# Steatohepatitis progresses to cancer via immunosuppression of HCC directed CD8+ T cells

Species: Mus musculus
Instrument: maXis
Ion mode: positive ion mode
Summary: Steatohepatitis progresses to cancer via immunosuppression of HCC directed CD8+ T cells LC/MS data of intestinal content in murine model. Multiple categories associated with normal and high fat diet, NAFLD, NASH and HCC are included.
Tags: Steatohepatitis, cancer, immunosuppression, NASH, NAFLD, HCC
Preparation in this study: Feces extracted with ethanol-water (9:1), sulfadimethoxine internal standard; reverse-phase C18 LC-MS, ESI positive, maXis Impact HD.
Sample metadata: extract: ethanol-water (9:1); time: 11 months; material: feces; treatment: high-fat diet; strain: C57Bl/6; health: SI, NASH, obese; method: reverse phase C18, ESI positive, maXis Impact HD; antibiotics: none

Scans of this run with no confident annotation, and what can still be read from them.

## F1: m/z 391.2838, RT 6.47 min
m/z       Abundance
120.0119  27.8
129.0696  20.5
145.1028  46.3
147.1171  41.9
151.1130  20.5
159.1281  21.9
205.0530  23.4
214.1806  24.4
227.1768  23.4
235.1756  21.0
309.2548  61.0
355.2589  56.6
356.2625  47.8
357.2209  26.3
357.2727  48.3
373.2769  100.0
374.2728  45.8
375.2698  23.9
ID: Low-mass fragments fit 147.1171 C11H15+, 129.0696 C10H9+. Formula: undetermined. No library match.

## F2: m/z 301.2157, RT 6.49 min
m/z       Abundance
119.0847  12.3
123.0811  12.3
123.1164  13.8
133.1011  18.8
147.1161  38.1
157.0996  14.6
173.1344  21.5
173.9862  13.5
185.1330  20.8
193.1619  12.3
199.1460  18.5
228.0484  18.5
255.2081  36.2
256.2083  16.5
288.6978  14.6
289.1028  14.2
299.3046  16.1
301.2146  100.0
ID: Low-mass fragments fit 133.1011 C10H13+, 123.1164 C9H15+, 123.0811 C8H11O+. Formula: undetermined. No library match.

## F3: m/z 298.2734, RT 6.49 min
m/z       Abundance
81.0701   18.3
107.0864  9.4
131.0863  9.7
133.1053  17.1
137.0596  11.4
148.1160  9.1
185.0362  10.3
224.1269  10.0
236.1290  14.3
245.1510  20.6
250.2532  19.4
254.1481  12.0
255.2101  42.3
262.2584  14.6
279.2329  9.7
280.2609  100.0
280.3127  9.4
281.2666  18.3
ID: Ion formula C18H36NO2+; adduct and structure open. Some main peaks are unassigned, so the spectrum may be mixed.

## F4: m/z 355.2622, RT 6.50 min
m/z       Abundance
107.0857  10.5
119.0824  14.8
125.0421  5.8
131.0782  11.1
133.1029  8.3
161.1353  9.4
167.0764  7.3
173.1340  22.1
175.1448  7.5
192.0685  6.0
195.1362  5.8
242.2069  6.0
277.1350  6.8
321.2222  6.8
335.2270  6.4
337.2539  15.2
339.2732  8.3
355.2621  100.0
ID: Best ion formula, uncertain: C24H35O2+.

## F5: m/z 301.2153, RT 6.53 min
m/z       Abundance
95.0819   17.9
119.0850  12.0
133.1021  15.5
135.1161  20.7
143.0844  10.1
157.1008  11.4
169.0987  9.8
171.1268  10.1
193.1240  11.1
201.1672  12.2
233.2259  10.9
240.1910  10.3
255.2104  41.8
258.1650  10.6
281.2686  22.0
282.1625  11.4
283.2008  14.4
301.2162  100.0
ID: Neutral losses: CH2O2 to 255.2104. Low-mass fragments fit 157.1008 C12H13+, 119.0850 C9H11+. Formula: undetermined. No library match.

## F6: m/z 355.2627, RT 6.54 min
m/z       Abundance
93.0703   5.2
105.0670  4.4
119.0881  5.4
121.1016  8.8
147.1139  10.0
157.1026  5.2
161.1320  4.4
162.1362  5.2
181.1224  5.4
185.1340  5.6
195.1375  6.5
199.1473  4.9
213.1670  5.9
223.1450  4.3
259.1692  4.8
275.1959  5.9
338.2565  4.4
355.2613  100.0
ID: Low-mass fragments fit 161.1320 C12H17+, 121.1016 C9H13+, 93.0703 C7H9+. Formula: undetermined. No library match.

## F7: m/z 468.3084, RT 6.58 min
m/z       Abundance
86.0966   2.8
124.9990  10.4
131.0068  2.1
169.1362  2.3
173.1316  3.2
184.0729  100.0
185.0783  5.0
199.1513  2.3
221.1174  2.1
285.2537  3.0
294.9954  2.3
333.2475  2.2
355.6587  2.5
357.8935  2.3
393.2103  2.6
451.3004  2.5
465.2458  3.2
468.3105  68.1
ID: Ion formula C22H47NO7P+; adduct and structure open. Class: Glycerophospholipids. This scan alone may not settle the call.
Peak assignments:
  468.3105 = precursor
  184.0729 = C5H15NO4P+
  124.9990 = C2H6O4P+

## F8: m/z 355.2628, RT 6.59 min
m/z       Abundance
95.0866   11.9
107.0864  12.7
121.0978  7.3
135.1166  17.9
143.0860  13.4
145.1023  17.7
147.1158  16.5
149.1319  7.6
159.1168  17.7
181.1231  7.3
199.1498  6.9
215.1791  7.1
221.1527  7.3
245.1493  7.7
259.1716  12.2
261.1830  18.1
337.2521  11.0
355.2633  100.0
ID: Ion formula C24H35O2+; adduct and structure open.

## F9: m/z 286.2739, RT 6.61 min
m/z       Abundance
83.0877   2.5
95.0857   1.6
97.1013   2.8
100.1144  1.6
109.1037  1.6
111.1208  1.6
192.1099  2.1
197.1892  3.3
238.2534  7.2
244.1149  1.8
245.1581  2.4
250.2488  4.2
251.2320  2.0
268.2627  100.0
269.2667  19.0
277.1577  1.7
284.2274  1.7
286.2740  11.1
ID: Likely formula C17H35NO2 ([M+H]+, ion C17H36NO2+). This scan alone may not settle the call.
Peak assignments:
  286.2740 = precursor
  268.2627 = C17H34NO+ (H2O lost)
  238.2534 = C16H32N+ (CH4O2 lost)

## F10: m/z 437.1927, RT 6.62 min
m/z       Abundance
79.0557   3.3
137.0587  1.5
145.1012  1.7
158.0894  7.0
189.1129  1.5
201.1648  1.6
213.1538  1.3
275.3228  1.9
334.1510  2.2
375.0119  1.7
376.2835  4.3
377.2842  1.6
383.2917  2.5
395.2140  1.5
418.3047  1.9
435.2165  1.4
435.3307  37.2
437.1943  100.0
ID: Best ion formula, uncertain: C24H30NaO6+. Another ion of the same compound would help confirm this.

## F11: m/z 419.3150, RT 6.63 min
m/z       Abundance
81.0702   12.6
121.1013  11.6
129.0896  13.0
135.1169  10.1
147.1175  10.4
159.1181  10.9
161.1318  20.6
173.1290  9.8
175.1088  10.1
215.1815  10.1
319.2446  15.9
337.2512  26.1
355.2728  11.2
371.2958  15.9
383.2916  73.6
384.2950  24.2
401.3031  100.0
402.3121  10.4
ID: Ion formula C26H43O4+; adduct and structure open. This scan alone may not settle the call.

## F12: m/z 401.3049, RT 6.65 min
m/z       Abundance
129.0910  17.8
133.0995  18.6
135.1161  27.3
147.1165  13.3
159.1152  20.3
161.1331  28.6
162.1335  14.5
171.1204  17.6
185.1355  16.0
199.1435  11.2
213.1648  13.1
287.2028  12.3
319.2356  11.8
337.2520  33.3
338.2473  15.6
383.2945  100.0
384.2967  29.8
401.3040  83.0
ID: Ion formula C26H41O3+; adduct and structure open. This scan alone may not settle the call.
Peak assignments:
  401.3040 = precursor
  383.2945 = C26H39O2+ (H2O lost)
  337.2520 = C24H33O+ (C2H8O2 lost)
  213.1648 = C16H21+
  161.1331 = C12H17+
  147.1165 = C11H15+
  135.1161 = C10H15+
  129.0910 = C7H13O2+
Chance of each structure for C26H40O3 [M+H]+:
  COC(=O)C=CCC(C)C1CCC2C3CC=C4CC(O)CCC4(C)C3CCC12C (0.04)
  CC(=O)C12CCCCC1CC1C3CC(C)C4(O)CC(=O)CCC4(C)C3CCC12C (0.03)
  CC(CCC(=O)O)C1CCC2C3CC=C4C(C)(C)C(=O)CCC4(C)C3CCC12C (0.03)
  not listed (0.90)

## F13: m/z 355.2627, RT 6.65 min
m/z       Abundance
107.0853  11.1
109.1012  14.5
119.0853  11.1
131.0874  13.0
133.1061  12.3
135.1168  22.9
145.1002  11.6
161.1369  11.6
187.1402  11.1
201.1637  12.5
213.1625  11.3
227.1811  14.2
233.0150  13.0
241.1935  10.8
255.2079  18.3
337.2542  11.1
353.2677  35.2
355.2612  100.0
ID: Low-mass fragments fit 135.1168 C10H15+, 119.0853 C9H11+, 109.1012 C8H13+, 107.0853 C8H11+. Formula: undetermined. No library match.

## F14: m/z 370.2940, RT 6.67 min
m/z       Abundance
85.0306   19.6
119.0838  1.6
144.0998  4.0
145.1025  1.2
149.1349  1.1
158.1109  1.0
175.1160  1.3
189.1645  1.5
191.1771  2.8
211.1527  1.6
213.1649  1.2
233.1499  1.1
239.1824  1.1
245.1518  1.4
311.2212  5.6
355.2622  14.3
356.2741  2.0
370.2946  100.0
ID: Best ion formula, uncertain: C21H40NO4+.

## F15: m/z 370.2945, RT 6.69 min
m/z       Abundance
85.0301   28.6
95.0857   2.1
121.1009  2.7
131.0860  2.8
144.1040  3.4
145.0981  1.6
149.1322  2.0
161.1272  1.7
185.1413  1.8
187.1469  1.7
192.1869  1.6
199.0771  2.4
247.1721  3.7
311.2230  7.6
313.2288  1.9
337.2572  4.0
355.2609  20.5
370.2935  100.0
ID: Best ion formula, uncertain: C21H40NO4+.

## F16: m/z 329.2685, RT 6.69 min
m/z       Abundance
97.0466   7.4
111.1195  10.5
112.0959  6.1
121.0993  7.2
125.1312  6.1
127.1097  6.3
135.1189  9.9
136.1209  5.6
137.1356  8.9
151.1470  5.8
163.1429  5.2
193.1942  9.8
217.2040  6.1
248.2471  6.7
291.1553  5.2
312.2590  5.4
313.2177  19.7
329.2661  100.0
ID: Formula: undetermined. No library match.

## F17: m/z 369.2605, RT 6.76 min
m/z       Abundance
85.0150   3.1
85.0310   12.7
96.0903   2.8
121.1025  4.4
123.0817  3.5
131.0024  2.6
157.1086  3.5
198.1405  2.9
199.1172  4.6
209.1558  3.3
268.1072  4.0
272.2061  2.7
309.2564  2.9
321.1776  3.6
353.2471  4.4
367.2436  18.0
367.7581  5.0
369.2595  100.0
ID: Ion formula C19H38NaO5+; adduct and structure open. Another ion of the same compound would help confirm this.

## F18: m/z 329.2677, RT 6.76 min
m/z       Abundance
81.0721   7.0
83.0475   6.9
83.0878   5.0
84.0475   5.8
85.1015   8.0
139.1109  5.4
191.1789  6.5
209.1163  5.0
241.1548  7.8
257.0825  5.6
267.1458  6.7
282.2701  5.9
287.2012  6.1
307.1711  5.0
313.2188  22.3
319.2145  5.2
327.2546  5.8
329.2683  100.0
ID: Best ion formula, uncertain: C19H37O4+. Another ion of the same compound would help confirm this.

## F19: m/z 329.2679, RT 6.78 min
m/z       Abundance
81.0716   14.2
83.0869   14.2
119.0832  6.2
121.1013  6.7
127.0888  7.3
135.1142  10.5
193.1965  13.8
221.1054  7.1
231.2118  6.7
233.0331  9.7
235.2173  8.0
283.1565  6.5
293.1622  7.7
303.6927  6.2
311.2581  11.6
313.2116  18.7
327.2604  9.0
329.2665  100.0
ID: Neutral losses: H2O to 311.2581. Low-mass fragments fit 121.1013 C9H13+. Formula: undetermined. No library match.

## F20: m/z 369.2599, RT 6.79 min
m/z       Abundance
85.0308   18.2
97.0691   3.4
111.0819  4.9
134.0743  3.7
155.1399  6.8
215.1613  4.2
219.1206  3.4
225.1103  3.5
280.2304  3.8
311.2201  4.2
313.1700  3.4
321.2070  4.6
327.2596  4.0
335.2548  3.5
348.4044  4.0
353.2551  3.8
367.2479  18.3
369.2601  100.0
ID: Ion formula C19H38NaO5+; adduct and structure open. Another ion of the same compound would help confirm this.

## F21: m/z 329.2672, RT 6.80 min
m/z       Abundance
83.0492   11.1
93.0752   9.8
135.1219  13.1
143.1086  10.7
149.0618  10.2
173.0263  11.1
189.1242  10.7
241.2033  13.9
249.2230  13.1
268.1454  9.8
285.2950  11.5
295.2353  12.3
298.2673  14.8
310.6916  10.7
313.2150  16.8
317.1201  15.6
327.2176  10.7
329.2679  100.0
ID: Best ion formula, uncertain: C19H37O4+. Another ion of the same compound would help confirm this.

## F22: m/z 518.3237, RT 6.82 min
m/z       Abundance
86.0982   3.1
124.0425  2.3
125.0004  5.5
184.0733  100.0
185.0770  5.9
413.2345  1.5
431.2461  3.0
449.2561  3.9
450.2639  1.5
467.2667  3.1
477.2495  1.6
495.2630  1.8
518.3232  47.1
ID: Probably LPC 18:3, C26H48NO7P, as [M+H]+.
Peak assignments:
  518.3232 = precursor
  184.0733 = C5H15NO4P+
  125.0004 = C2H6O4P+

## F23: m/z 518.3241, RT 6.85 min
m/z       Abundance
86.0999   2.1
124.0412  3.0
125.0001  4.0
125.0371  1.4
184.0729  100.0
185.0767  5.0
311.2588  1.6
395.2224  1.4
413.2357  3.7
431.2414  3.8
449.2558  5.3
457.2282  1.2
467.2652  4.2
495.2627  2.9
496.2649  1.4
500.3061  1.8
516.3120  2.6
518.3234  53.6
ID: Tentatively the lipid LPC 18:3 (C26H48NO7P, [M+H]+). This scan alone may not settle the call.
Peak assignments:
  518.3234 = precursor
  184.0729 = C5H15NO4P+

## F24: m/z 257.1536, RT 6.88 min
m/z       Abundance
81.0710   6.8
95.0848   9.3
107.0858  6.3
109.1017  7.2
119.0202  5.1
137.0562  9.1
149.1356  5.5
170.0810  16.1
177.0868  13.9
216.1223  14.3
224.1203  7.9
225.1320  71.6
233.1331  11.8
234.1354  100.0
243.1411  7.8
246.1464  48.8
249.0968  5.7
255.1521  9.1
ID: Low-mass fragments fit 109.1017 C8H13+, 107.0858 C8H11+. Formula: undetermined. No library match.

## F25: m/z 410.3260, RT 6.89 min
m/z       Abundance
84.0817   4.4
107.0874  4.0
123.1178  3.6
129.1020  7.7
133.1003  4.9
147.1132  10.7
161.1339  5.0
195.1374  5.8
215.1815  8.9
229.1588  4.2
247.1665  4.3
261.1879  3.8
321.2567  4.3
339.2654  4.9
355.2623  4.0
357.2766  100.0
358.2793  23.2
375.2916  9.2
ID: Ion formula C24H44NO4+; adduct and structure open. This scan alone may not settle the call.
